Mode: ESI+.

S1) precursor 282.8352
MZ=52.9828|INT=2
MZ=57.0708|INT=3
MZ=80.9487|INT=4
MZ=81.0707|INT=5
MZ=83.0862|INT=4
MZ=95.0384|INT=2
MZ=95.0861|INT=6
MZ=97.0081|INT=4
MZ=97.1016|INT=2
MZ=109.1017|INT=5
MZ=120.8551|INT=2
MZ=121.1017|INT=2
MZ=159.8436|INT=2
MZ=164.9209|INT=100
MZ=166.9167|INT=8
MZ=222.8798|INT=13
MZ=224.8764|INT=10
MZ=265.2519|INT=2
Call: Likely inorganic or metal-containing ion. The spectrum may be mixed. Observed at 88 s. CE 27.5.

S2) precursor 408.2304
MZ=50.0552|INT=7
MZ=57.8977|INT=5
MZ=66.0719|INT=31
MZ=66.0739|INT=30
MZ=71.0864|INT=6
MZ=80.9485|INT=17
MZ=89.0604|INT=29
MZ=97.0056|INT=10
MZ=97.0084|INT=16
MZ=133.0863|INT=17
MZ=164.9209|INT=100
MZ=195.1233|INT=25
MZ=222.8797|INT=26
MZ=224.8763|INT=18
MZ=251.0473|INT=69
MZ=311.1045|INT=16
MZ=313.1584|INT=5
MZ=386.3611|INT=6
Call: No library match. No confident formula. By mass alone: 133.0863 C6H13O3+, 89.0604 C4H9O2+. Commonly read as 133.0863 (polyethylene glycol unit), 89.0604 (polyethylene glycol unit), though other structures fit. The spectrum may be mixed. Observed at 83 s. CE 27.5.

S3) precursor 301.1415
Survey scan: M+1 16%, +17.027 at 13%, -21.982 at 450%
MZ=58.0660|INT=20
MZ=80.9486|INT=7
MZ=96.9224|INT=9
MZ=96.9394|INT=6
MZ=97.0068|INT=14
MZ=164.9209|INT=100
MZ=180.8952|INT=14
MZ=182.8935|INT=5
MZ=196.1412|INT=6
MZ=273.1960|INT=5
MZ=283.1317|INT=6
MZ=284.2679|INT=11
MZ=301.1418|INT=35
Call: Composition C16H22NaO4+; not identified further. Another ion of the same compound would help confirm this. Much of the strong signal is not assigned to this ion. Observed at 88 s. CE 27.5.

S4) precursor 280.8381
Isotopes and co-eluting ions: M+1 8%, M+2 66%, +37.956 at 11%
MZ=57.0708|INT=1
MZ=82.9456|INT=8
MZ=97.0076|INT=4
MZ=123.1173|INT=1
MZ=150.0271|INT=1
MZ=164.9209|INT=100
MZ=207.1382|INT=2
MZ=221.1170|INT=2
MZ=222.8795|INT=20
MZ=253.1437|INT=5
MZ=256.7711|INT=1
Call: Likely inorganic or metal-containing ion. Observed at 84 s. CE 27.5.

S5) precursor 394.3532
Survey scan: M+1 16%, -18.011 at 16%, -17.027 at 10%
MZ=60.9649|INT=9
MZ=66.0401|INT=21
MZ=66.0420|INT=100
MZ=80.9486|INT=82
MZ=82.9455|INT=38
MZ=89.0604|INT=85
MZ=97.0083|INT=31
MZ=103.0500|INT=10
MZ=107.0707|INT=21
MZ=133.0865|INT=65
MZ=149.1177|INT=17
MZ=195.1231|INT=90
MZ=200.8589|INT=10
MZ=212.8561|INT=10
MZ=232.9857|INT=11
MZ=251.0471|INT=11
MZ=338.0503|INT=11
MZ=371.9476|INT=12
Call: Ion formula probably C21H48NO5+. The call may need more than this one scan. Much of the strong signal is not assigned to this ion. Observed at 86 s. CE 27.5.

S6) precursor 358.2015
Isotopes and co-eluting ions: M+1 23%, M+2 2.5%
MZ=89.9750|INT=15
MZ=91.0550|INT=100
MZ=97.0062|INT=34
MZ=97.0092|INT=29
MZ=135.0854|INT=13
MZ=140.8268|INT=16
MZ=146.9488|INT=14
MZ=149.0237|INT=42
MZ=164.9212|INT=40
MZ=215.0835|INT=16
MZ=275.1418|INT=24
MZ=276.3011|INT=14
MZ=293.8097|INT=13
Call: Ion formula probably C21H28NO4+. This scan alone may not settle the call. Much of the strong signal is not assigned to this ion. Observed at 76 s. CE 27.5.

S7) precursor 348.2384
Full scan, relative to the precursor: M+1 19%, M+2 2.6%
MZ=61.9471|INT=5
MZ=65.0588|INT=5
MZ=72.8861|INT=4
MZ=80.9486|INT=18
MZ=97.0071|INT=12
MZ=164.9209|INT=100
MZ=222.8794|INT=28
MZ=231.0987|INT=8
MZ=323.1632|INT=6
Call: Ion formula probably C17H34NO6+. The call may need more than this one scan. Much of the strong signal is not assigned to this ion. Observed at 85 s. CE 27.5.

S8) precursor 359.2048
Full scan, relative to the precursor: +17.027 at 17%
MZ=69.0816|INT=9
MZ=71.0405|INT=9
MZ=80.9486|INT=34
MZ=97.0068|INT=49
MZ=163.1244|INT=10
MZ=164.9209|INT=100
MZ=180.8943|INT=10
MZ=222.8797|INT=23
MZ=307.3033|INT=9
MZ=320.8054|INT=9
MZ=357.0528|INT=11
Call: Ion formula probably C21H28NO4+. The selected precursor is its M+1 isotope peak. Observed at 86 s. CE 27.5.

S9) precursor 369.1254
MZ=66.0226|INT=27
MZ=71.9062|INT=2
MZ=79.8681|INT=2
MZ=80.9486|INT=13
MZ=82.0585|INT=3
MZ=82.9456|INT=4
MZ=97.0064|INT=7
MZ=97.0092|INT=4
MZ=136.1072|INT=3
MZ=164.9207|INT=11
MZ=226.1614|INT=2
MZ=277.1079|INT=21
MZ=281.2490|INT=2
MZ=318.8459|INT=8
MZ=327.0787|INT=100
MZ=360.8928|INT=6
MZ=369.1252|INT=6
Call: [M+H]+ of C21H21O4P, probably 2-Isopropylphenyl diphenyl phosphate, CC(C)c1ccccc1OP(=O)(Oc1ccccc1)Oc1ccccc1. The spectrum may be mixed. Observed at 78 s. CE 27.5.
Candidates for C21H21O4P [M+H]+, with the chance of each: 0.77 2-Isopropylphenyl diphenyl phosphate, CC(C)c1ccccc1OP(=O)(Oc1ccccc1)Oc1ccccc1; 0.23 something else

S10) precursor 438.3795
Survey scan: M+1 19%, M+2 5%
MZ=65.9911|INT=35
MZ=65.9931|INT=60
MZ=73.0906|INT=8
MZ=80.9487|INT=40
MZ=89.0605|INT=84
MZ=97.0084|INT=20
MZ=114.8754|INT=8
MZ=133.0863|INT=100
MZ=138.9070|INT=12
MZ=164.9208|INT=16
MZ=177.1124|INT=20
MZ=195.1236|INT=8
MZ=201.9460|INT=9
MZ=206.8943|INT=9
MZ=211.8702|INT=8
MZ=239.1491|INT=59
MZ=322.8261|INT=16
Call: Ion formula probably C23H52NO6+. Observed at 86 s. CE 27.5.
Candidates for C23H48O6 [M+NH4]+, with the chance of each: 0.13 2-[2-[2-[2-(2-tridecoxyethoxy)ethoxy]ethoxy]ethoxy]ethanol, CCCCCCCCCCCCCOCCOCCOCCOCCOCCO; 0.87 something else

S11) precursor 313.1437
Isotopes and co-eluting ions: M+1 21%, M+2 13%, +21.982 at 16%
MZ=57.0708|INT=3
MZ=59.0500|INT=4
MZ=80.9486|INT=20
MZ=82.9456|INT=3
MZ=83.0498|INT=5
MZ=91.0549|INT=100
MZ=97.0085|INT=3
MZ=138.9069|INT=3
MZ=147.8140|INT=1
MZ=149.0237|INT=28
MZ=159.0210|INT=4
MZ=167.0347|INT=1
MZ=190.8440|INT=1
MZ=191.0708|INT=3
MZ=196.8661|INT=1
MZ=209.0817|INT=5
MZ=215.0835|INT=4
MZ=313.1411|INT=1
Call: [M+H]+ of C19H20O4; probably Benzyl butyl phthalate, CCCCOC(=O)c1ccccc1C(=O)OCc1ccccc1 or a near isomer. Likely class: Benzene and substituted derivatives. Observed at 79 s. CE 27.5.
Candidates for C19H20O4 [M+H]+, with the chance of each: 0.81 Benzyl butyl phthalate, CCCCOC(=O)c1ccccc1C(=O)OCc1ccccc1; 0.19 something else

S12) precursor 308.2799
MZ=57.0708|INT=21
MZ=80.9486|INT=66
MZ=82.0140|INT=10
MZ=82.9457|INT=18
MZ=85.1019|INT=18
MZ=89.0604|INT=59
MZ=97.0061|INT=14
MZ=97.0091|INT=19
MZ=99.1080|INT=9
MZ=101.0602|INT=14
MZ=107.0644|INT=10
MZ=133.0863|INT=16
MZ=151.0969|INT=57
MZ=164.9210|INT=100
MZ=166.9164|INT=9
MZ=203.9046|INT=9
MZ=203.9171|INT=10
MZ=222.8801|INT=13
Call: C16H38NO4+; most likely C16H34O4 as [M+NH4]+. No structure assigned. Much of the strong signal is not assigned to this ion. The spectrum may be mixed. Observed at 84 s. CE 27.5.

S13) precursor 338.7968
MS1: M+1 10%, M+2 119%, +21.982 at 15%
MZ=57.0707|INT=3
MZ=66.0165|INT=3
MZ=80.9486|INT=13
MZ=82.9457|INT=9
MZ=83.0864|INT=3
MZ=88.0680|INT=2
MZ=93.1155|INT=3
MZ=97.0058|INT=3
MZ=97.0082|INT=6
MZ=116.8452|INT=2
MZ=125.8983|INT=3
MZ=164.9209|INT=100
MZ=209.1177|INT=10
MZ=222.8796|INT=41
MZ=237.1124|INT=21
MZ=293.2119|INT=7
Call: Likely inorganic or metal-containing ion. Observed at 89 s. CE 27.5.

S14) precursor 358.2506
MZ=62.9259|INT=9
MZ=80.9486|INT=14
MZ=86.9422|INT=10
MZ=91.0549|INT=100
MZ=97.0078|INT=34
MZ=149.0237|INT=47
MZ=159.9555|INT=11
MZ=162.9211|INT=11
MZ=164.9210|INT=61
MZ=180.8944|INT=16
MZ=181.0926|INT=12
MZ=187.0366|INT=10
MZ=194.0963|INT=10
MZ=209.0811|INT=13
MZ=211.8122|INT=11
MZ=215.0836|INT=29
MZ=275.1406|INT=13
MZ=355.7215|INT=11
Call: Ion formula probably C19H34NO5+. The selected precursor is its M+2 isotope peak. The spectrum may be mixed. Observed at 87 s. CE 27.5.

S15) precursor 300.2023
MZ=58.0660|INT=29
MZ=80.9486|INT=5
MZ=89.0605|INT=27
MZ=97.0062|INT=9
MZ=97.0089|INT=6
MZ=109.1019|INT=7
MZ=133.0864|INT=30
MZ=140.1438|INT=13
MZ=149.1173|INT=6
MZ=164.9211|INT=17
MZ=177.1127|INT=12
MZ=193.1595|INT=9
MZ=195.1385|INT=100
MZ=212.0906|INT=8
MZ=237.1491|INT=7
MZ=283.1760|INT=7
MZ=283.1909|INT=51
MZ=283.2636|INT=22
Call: Fragment formulas: 133.0864 C6H13O3+, 89.0605 C4H9O2+. Ion formula probably C12H30NO7+. Much of the strong signal is not assigned to this ion. The spectrum may be mixed. Observed at 78 s. CE 27.5.

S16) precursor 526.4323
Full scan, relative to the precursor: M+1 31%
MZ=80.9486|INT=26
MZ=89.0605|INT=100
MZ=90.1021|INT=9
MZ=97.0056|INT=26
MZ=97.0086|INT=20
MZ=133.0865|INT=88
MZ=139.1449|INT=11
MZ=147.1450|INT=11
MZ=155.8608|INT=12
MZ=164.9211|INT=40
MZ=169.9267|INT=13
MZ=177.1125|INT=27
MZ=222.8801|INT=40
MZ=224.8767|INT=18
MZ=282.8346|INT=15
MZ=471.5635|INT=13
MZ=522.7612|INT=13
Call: Composition C27H60NO8+; not identified further. This scan alone may not settle the call. Much of the strong signal is not assigned to this ion. Observed at 78 s. CE 27.5.

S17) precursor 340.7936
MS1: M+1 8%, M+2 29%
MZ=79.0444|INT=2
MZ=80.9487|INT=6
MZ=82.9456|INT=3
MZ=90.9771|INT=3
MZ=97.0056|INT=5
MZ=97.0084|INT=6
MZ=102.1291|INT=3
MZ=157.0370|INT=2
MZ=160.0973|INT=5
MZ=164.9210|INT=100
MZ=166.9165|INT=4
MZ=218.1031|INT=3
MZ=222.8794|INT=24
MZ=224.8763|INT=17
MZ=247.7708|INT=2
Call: Likely inorganic or metal-containing ion. Observed at 77 s. CE 27.5.

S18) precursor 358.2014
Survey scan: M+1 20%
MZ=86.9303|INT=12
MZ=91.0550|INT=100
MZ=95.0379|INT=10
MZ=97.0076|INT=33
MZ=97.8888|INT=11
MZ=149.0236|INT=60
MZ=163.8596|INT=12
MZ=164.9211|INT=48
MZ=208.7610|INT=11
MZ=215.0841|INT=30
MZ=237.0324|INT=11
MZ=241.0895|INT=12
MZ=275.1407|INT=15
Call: Ion formula probably C21H28NO4+. This scan alone may not settle the call. Observed at 87 s. CE 27.5.

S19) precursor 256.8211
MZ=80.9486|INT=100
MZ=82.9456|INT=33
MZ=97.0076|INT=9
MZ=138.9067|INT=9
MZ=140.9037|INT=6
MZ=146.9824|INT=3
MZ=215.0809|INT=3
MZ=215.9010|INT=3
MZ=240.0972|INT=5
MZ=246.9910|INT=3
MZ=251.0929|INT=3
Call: Likely inorganic or metal-containing ion. The spectrum may be mixed. Observed at 83 s. CE 27.5.

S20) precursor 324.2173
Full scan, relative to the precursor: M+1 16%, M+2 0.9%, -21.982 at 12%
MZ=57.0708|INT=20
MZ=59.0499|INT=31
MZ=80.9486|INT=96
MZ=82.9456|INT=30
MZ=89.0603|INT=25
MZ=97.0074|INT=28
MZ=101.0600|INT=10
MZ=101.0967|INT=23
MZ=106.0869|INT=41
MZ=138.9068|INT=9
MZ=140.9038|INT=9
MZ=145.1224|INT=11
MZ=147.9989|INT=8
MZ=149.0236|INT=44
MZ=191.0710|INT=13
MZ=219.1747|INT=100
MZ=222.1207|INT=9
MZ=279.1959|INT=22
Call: Peaks explained: 219.1747 C15H23O+, 149.0236 C8H5O3+, 59.0499 C3H7O+. Ion formula probably C18H30NO4+. Observed at 79 s. CE 27.5.

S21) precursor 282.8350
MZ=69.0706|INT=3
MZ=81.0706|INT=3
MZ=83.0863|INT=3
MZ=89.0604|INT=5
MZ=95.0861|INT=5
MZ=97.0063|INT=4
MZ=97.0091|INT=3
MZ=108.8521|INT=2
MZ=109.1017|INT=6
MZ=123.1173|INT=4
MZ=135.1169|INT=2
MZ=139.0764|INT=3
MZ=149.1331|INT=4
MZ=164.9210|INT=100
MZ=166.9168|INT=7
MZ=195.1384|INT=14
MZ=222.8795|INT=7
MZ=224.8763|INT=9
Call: Likely inorganic or metal-containing ion. The spectrum may be mixed. Observed at 77 s. CE 27.5.

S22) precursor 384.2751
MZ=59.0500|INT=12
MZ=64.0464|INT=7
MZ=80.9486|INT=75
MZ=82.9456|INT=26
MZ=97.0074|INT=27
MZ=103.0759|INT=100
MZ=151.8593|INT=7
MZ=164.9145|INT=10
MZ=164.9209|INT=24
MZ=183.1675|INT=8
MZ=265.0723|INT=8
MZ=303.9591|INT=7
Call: Ion formula probably C21H38NO5+. Another ion of the same compound would help confirm this. Much of the strong signal is not assigned to this ion. The spectrum may be mixed. Observed at 82 s. CE 27.5.

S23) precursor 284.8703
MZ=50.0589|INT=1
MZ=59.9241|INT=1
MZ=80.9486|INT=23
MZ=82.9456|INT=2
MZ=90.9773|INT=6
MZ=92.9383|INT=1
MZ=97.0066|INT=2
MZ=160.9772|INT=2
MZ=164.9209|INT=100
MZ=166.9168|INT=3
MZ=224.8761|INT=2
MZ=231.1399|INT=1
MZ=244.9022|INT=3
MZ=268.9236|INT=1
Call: Likely inorganic or metal-containing ion. The spectrum may be mixed. Observed at 88 s. CE 27.5.

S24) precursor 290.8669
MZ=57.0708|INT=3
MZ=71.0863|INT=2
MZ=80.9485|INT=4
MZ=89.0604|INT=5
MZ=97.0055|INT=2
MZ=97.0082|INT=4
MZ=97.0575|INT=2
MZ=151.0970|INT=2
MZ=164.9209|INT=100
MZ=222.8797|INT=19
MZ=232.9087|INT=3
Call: Likely inorganic or metal-containing ion. The spectrum may be mixed. Observed at 83 s. CE 27.5.

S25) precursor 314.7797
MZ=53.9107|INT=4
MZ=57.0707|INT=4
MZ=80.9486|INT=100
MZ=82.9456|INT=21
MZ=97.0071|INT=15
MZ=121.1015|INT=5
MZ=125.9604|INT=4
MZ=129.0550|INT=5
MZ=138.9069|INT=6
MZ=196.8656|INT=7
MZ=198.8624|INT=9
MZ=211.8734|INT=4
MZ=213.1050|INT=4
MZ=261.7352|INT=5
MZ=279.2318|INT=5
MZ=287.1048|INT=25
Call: Likely inorganic or metal-containing ion. The spectrum may be mixed. Observed at 84 s. CE 27.5.

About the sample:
Organism or sample type: Homo sapiens
Instrument: Thermo Q Exactive Orbitrap
Preparation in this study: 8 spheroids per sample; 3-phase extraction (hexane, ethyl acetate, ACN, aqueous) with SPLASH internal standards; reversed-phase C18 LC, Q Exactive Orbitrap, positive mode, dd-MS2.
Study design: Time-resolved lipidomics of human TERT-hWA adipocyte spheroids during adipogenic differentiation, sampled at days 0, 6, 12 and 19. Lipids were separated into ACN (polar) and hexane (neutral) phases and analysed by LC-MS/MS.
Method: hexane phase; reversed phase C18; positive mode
Extract: hexane phase
Strain: TERT-hWA
Time: day 0
Treatment: adipogenic differentiation cocktail
Material: Adipocyte spheroids
Data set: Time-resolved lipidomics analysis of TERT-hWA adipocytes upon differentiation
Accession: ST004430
